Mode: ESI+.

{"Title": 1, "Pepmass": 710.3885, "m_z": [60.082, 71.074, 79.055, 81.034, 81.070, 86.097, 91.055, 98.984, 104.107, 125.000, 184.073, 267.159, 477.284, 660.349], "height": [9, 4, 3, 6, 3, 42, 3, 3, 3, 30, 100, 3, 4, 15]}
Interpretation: Formula candidates: C33H61NO13P+ (score 0.20, explains 95%). Fragments with one fitting formula: 86.097 C5H12N+, 81.034 C5H5O+. CE 27.5.

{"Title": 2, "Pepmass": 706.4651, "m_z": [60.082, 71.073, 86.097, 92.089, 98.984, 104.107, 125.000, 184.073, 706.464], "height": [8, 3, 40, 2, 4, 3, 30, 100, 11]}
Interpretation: Composition C36H69NO10P+; not identified further. Class: Glycerophospholipids. CE 27.5.
Annotated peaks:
  60.082: C3H10N+
  86.097: C5H12N+
  98.984: H4O4P+
  125.000: C2H6O4P+
  184.073: C5H15NO4P+
  706.464: C36H69NO10P+ precursor

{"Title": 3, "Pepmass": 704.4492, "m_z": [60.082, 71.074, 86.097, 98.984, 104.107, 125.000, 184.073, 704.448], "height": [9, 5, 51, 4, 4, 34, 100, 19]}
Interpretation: A weak lead: PC 28:3;O2, C36H66NO10P, [M+H]+. CE 27.5.
Annotated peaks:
  60.082: C3H10N+
  86.097: C5H12N+
  98.984: H4O4P+
  104.107: C5H14NO+
  125.000: C2H6O4P+
  184.073: C5H15NO4P+
  704.448: C36H67NO10P+ precursor

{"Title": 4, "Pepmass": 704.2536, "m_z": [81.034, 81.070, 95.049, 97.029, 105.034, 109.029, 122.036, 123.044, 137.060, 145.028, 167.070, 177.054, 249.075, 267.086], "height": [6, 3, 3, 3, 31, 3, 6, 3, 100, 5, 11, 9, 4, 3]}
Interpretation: Ion formula probably C34H42NO15+. CE 27.5.
Annotated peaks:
  81.034: C5H5O+
  105.034: C7H5O+
  137.060: C8H9O2+
  145.028: C9H5O2+
  167.070: C9H11O3+
  177.054: C10H9O3+

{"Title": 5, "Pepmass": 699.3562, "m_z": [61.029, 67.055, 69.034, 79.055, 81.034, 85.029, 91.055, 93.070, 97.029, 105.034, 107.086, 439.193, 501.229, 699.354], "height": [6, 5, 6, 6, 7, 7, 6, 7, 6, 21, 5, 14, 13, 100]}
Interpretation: Ion formula probably C33H56NaO14+. CE 27.5.
Annotated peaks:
  61.029: C2H5O2+
  67.055: C5H7+
  69.034: C4H5O+
  79.055: C6H7+
  81.034: C5H5O+
  85.029: C4H5O2+
  91.055: C7H7+
  93.070: C7H9+
  97.029: C5H5O2+
  105.034: C7H5O+
  107.086: C8H11+
  439.193: C20H32NaO9+
  699.354: C33H56NaO14+ precursor

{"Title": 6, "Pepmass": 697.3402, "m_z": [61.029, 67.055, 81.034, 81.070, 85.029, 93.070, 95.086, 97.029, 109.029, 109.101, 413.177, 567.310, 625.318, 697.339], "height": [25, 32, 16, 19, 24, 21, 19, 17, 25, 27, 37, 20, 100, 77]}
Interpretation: Fragments with one fitting formula: 109.101 C8H13+, 109.029 C6H5O2+, 97.029 C5H5O2+, 95.086 C7H11+, 93.070 C7H9+, 85.029 C4H5O2+, 81.070 C6H9+, 81.034 C5H5O+, 67.055 C5H7+. CE 27.5.

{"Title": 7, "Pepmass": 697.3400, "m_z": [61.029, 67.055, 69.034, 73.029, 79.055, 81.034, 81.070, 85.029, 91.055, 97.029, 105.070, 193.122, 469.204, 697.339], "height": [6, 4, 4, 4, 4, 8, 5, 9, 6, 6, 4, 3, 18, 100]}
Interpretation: A weak lead: MGDG 24:4;O4, C33H54O14, [M+Na]+. CE 27.5.
Annotated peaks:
  61.029: C2H5O2+
  67.055: C5H7+
  69.034: C4H5O+
  73.029: C3H5O2+
  79.055: C6H7+
  81.034: C5H5O+
  81.070: C6H9+
  85.029: C4H5O2+
  91.055: C7H7+
  97.029: C5H5O2+
  105.070: C8H9+
  193.122: C12H17O2+
  469.204: C21H34NaO10+
  697.339: C33H54NaO14+ precursor

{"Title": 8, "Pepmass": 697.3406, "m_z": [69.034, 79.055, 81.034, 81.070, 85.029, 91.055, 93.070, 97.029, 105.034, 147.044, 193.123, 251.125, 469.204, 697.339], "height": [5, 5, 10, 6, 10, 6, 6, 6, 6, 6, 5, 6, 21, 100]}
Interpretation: A weak lead: MGDG 24:4;O4, C33H54O14, [M+Na]+. CE 27.5.
Annotated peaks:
  69.034: C4H5O+
  79.055: C6H7+
  81.034: C5H5O+
  81.070: C6H9+
  85.029: C4H5O2+
  91.055: C7H7+
  93.070: C7H9+
  97.029: C5H5O2+
  105.034: C7H5O+
  147.044: C9H7O2+
  193.123: C12H17O2+
  251.125: C12H20NaO4+
  469.204: C21H34NaO10+
  697.339: C33H54NaO14+ precursor

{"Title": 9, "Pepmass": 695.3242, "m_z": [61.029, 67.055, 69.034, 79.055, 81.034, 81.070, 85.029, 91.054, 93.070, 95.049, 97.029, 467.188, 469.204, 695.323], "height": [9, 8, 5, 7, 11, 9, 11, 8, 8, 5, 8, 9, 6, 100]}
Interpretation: Formula candidates: C33H52NaO14+ (score 0.25, explains 90%). Fragments with one fitting formula: 97.029 C5H5O2+, 95.049 C6H7O+, 93.070 C7H9+, 91.054 C7H7+, 85.029 C4H5O2+, 81.070 C6H9+, 81.034 C5H5O+, 79.055 C6H7+, 69.034 C4H5O+, 67.055 C5H7+. Possible markers: 91.054 (benzyl or tropylium). CE 27.5.

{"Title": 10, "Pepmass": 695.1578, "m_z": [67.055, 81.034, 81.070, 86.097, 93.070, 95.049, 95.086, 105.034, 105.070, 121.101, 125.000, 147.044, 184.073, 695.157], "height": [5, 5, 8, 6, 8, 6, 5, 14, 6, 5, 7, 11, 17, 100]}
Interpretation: Fragments with one fitting formula: 121.101 C9H13+, 105.070 C8H9+, 95.086 C7H11+, 95.049 C6H7O+, 93.070 C7H9+, 86.097 C5H12N+, 81.070 C6H9+, 81.034 C5H5O+, 67.055 C5H7+. CE 27.5.

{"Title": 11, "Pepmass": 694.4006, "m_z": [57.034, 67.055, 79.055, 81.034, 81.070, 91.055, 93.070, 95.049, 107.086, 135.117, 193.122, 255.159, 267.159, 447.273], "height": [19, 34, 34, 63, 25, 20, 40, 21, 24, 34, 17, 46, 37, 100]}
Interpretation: Likely formula C33H56O14 ([M+NH4]+, ion C33H60NO14+). CE 27.5.
Annotated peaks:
  57.034: C3H5O+
  67.055: C5H7+
  79.055: C6H7+
  81.034: C5H5O+
  81.070: C6H9+
  91.055: C7H7+
  93.070: C7H9+
  95.049: C6H7O+
  107.086: C8H11+
  135.117: C10H15+
  193.122: C12H17O2+
  255.159: C14H23O4+
  267.159: C15H23O4+

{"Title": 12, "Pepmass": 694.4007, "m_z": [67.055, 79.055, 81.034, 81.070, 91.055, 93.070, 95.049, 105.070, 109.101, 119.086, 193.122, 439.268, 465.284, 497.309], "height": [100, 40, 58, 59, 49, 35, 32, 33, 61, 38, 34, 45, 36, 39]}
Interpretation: A weak lead: MGDG 24:3;O4, C33H56O14, [M+NH4]+. CE 27.5.
Annotated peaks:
  67.055: C5H7+
  79.055: C6H7+
  81.034: C5H5O+
  81.070: C6H9+
  91.055: C7H7+
  93.070: C7H9+
  95.049: C6H7O+
  105.070: C8H9+
  109.101: C8H13+
  119.086: C9H11+
  193.122: C12H17O2+
  439.268: C24H39O7+

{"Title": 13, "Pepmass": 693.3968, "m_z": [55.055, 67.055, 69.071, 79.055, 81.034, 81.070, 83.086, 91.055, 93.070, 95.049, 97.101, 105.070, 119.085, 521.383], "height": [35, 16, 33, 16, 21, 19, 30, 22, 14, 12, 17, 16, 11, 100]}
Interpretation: Ion formula probably C34H62O12P+. CE 27.5.
Annotated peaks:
  55.055: C4H7+
  67.055: C5H7+
  69.071: C5H9+
  79.055: C6H7+
  81.034: C5H5O+
  81.070: C6H9+
  83.086: C6H11+
  91.055: C7H7+
  93.070: C7H9+
  95.049: C6H7O+
  97.101: C7H13+
  105.070: C8H9+
  119.085: C9H11+
  521.383: C31H53O6+

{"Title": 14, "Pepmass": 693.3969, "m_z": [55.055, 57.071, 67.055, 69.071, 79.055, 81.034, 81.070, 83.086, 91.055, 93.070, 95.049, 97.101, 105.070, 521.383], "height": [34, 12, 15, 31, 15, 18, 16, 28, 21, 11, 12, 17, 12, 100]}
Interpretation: Ion formula probably C34H62O12P+. CE 27.5.
Annotated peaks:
  55.055: C4H7+
  57.071: C4H9+
  67.055: C5H7+
  69.071: C5H9+
  79.055: C6H7+
  81.034: C5H5O+
  81.070: C6H9+
  83.086: C6H11+
  91.055: C7H7+
  93.070: C7H9+
  95.049: C6H7O+
  97.101: C7H13+
  105.070: C8H9+
  521.383: C31H53O6+

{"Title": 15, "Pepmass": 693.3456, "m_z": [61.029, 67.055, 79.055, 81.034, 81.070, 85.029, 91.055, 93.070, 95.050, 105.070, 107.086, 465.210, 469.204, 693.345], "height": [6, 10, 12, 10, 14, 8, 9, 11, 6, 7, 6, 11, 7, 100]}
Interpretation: Likely formula C34H54O13 ([M+Na]+, ion C34H54NaO13+). CE 27.5.
Annotated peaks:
  61.029: C2H5O2+
  67.055: C5H7+
  79.055: C6H7+
  81.034: C5H5O+
  81.070: C6H9+
  85.029: C4H5O2+
  91.055: C7H7+
  93.070: C7H9+
  95.050: C6H7O+
  105.070: C8H9+
  107.086: C8H11+
  465.210: C22H34NaO9+
  469.204: C21H34NaO10+
  693.345: C34H54NaO13+ precursor

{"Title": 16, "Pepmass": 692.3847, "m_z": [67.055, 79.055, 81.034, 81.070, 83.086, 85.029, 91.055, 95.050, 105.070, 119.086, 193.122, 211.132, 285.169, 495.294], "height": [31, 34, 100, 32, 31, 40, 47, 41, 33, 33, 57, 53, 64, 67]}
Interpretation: A weak lead: MGDG 24:4;O4, C33H54O14, [M+NH4]+. CE 27.5.
Annotated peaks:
  67.055: C5H7+
  79.055: C6H7+
  81.034: C5H5O+
  81.070: C6H9+
  83.086: C6H11+
  85.029: C4H5O2+
  91.055: C7H7+
  95.050: C6H7O+
  105.070: C8H9+
  119.086: C9H11+
  193.122: C12H17O2+
  211.132: C12H19O3+
  285.169: C15H25O5+
  495.294: C27H43O8+

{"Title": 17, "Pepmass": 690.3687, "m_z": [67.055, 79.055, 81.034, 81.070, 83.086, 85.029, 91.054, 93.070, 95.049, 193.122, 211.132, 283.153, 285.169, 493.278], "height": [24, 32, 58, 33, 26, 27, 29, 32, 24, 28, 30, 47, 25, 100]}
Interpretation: Composition C33H56NO14+; not identified further. CE 27.5.
Annotated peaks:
  67.055: C5H7+
  79.055: C6H7+
  81.034: C5H5O+
  81.070: C6H9+
  83.086: C6H11+
  85.029: C4H5O2+
  91.054: C7H7+
  93.070: C7H9+
  95.049: C6H7O+
  193.122: C12H17O2+
  211.132: C12H19O3+

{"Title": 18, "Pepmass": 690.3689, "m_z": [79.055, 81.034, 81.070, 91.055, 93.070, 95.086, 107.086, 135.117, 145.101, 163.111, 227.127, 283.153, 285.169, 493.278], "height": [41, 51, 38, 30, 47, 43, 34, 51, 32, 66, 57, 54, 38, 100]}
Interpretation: A weak lead: MGDG 24:5;O4, C33H52O14, [M+NH4]+. CE 27.5.
Annotated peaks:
  79.055: C6H7+
  81.034: C5H5O+
  81.070: C6H9+
  91.055: C7H7+
  93.070: C7H9+
  95.086: C7H11+
  107.086: C8H11+
  135.117: C10H15+
  145.101: C11H13+
  163.111: C11H15O+
  227.127: C12H19O4+
  283.153: C15H23O5+
  285.169: C15H25O5+
  493.278: C27H41O8+

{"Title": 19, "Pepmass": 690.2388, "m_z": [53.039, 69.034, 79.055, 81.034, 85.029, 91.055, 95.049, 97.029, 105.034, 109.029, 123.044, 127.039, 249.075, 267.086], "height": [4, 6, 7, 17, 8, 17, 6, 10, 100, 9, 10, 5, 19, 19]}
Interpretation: Tentatively O=C(OCC1OC(Oc2ccccc2C(=O)OCc2ccccc2OC2OC(CO)C(O)C(O)C2O)C(O)C(O)C1O)c1ccccc1 or a related isomer (C33H36O15, [M+NH4]+). CE 27.5.
Annotated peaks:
  53.039: C4H5+
  69.034: C4H5O+
  79.055: C6H7+
  81.034: C5H5O+
  85.029: C4H5O2+
  91.055: C7H7+
  95.049: C6H7O+
  97.029: C5H5O2+
  105.034: C7H5O+
  109.029: C6H5O2+
  123.044: C7H7O2+
  127.039: C6H7O3+
  249.075: C13H13O5+
  267.086: C13H15O6+

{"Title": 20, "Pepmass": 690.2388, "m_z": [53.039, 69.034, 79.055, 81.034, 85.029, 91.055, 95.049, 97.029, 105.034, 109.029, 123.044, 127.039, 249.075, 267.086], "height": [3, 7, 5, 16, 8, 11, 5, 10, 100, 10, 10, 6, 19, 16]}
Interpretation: Tentatively O=C(OCC1OC(Oc2ccccc2C(=O)OCc2ccccc2OC2OC(CO)C(O)C(O)C2O)C(O)C(O)C1O)c1ccccc1 or a related isomer (C33H36O15, [M+NH4]+). CE 27.5.
Annotated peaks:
  69.034: C4H5O+
  79.055: C6H7+
  81.034: C5H5O+
  85.029: C4H5O2+
  91.055: C7H7+
  95.049: C6H7O+
  97.029: C5H5O2+
  105.034: C7H5O+
  109.029: C6H5O2+
  123.044: C7H7O2+
  127.039: C6H7O3+
  249.075: C13H13O5+
  267.086: C13H15O6+

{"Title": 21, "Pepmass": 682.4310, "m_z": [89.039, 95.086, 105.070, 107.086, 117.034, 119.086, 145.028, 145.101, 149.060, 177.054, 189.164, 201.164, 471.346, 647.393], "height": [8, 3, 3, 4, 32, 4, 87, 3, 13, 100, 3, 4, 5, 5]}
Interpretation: Tentatively COc1cc(C=CC(=O)OCC2(C)C(O)C(O)CC3(C)C2CCC2(C)C3CC=C3C4C(C)C(C)CCC4(C(=O)O)CCC32C)ccc1O or a related isomer (C40H56O8, [M+NH4]+). Class: Prenol lipids. CE 27.5.
Annotated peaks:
  89.039: C7H5+
  117.034: C8H5O+
  145.028: C9H5O2+
  149.060: C9H9O2+
  177.054: C10H9O3+
  471.346: C30H47O4+
  647.393: C40H55O7+ (loss of H2O + NH3)

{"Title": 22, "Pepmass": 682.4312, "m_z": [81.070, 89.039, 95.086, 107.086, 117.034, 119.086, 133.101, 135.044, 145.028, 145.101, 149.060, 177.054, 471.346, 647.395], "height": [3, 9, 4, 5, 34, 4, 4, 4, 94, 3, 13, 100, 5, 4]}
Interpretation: Tentatively COc1cc(C=CC(=O)OCC2(C)C(O)C(O)CC3(C)C2CCC2(C)C3CC=C3C4C(C)C(C)CCC4(C(=O)O)CCC32C)ccc1O or a related isomer (C40H56O8, [M+NH4]+). Class: Prenol lipids. CE 27.5.
Annotated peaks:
  89.039: C7H5+
  95.086: C7H11+
  107.086: C8H11+
  117.034: C8H5O+
  119.086: C9H11+
  133.101: C10H13+
  145.028: C9H5O2+
  149.060: C9H9O2+
  177.054: C10H9O3+
  471.346: C30H47O4+
  647.395: C40H55O7+ (loss of H2O + NH3)

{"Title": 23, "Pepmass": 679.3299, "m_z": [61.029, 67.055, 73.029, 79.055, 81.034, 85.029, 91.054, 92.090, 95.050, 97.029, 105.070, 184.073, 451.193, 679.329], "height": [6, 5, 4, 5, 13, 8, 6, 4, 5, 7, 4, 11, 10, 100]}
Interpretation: Fragments with one fitting formula: 105.070 C8H9+, 97.029 C5H5O2+, 95.050 C6H7O+, 91.054 C7H7+, 85.029 C4H5O2+, 81.034 C5H5O+, 79.055 C6H7+, 73.029 C3H5O2+. Possible markers: 91.054 (benzyl or tropylium). CE 27.5.

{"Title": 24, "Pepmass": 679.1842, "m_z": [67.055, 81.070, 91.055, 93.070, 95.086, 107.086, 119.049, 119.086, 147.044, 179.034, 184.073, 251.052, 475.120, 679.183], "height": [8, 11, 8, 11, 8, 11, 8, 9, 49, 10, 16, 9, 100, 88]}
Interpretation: Formula candidates: C29H36NaO17+ (score 0.37, explains 93%). Fragments with one fitting formula: 119.086 C9H11+, 107.086 C8H11+, 95.086 C7H11+, 93.070 C7H9+, 91.055 C7H7+, 81.070 C6H9+, 67.055 C5H7+. CE 27.5.

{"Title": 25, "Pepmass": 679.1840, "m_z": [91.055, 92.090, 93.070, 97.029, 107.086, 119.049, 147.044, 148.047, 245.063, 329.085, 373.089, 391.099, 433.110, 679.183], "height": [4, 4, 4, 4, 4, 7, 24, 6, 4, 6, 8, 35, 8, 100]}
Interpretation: Tentatively CC(=O)OCC1OC(OC2(COC(C)=O)OC(CO)C(O)C2OC(=O)C=Cc2ccc(O)cc2)C(OC(C)=O)C(OC(C)=O)C1O or a related isomer (C29H36O17, [M+Na]+). Class: Carboxylic acids and derivatives. CE 27.5.
Annotated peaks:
  91.055: C7H7+
  93.070: C7H9+
  97.029: C5H5O2+
  107.086: C8H11+
  119.049: C8H7O+
  147.044: C9H7O2+
  245.063: C8H14NaO7+
  329.085: C12H18NaO9+
  373.089: C17H18NaO8+
  391.099: C17H20NaO9+
  433.110: C19H22NaO10+
  679.183: C29H36NaO17+ precursor

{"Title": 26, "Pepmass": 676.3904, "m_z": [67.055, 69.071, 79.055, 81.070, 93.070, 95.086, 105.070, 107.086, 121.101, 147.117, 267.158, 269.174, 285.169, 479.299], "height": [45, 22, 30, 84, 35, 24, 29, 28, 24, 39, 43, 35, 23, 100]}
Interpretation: Likely formula C33H54O13 ([M+NH4]+, ion C33H58NO13+). CE 27.5.
Annotated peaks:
  67.055: C5H7+
  69.071: C5H9+
  79.055: C6H7+
  81.070: C6H9+
  93.070: C7H9+
  95.086: C7H11+
  105.070: C8H9+
  107.086: C8H11+
  121.101: C9H13+
  147.117: C11H15+
  269.174: C15H25O4+
  285.169: C15H25O5+

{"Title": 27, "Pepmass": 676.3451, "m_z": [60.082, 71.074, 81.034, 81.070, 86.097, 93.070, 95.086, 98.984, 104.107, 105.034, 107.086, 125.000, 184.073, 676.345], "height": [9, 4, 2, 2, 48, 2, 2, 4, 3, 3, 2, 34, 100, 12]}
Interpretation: Formula candidates: C32H55NO12P+ (score 0.17, explains 89%). Fragments with one fitting formula: 86.097 C5H12N+. CE 27.5.

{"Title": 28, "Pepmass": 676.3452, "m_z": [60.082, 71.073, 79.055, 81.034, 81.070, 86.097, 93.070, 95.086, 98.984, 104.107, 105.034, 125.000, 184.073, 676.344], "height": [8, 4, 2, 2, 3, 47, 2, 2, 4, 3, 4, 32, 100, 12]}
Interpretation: Formula candidates: C37H51NNaO9+ (score 0.18, explains 94%). Fragments with one fitting formula: 86.097 C5H12N+. CE 27.5.

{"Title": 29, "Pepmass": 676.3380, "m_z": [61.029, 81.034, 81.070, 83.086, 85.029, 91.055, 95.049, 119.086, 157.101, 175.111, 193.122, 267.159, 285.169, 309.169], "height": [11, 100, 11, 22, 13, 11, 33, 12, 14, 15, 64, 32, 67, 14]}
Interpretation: Formula candidates: C28H54NO17+ (score 0.88, explains 93%). Under C28H54NO17+: fragments: 309.169 C17H25O5+, 285.169 C15H25O5+, 267.159 C15H23O4+, 193.122 C12H17O2+, 175.111 C12H15O+, 157.101 C12H13+, 119.086 C9H11+, 95.049 C6H7O+, 91.055 C7H7+, 85.029 C4H5O2+, 83.086 C6H11+, 81.070 C6H9+, 81.034 C5H5O+, 61.029 C2H5O2+. CE 27.5.

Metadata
Study organism: Prunus persica
MS platform: Q Exactive
Dataset: Reference metabolome of Prunus persica, several tissues, redundant spectra removed
